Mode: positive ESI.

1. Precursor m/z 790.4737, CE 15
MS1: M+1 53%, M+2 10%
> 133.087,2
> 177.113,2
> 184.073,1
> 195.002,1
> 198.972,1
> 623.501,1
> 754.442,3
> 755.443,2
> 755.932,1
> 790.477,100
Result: Mass differences fit H2O + NH3 to 755.443. Fragments with one fitting formula: 133.087 C6H13O3+. Often a marker: 133.087 (polyethylene glycol unit); isomers are possible. It comes off at 100 s.

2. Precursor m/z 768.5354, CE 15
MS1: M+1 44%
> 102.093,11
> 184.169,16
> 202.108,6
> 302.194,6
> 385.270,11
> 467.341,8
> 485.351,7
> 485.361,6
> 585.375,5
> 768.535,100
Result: Fragments with one fitting formula: 102.093 C5H12NO+. It comes off at 84 s.

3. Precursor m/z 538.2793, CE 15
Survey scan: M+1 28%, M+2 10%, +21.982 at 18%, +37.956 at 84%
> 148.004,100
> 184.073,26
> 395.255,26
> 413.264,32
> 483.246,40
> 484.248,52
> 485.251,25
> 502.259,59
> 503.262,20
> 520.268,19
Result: [M+Na]+ of C26H45NO7S; a weak lead is Taurocholic acid, CC(CCC(=O)NCCS(=O)(=O)O)C1CCC2C3C(O)CC4CC(O)CCC4(C)C3CC(O)C12C or something close to it. Class: Steroids and steroid derivatives. It comes off at 284 s.
Peaks: m/z 184.073 C10H11NNaO+

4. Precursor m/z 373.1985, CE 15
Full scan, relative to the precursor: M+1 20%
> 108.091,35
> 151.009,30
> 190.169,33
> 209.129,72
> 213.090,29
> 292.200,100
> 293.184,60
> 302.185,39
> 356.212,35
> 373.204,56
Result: No annotation. It comes off at 83 s.

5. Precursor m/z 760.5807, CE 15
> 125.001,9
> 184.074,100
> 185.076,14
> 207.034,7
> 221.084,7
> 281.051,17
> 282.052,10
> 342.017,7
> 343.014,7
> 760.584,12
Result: Probably PC 34:1, C42H82NO8P, as [M+H]+. The spectrum may be mixed. It comes off at 301 s.
Peaks: m/z 125.001 C2H6O4P+; m/z 184.074 C5H15NO4P+; m/z 760.584 precursor

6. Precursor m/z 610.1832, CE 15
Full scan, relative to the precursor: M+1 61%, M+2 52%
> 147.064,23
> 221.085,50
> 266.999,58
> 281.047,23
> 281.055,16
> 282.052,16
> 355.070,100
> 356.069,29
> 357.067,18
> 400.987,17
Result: Likely siloxane background ion. It comes off at 24 s.

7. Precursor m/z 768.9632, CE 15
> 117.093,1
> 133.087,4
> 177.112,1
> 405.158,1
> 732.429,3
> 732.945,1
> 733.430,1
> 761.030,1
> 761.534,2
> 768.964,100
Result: Fragments with one fitting formula: 133.087 C6H13O3+. Often a marker: 133.087 (polyethylene glycol unit); isomers are possible. The spectrum may be mixed. It comes off at 98 s.

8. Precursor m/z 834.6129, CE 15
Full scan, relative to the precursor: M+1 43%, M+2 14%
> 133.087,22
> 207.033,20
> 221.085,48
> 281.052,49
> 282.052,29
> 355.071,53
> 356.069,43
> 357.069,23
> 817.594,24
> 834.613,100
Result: Mass differences fit NH3 to 817.594. Fragments with one fitting formula: 133.087 C6H13O3+. Often a marker: 133.087 (polyethylene glycol unit); isomers are possible. It comes off at 92 s.

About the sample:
Mass spectrometer: Waters SYNAPT G2-S
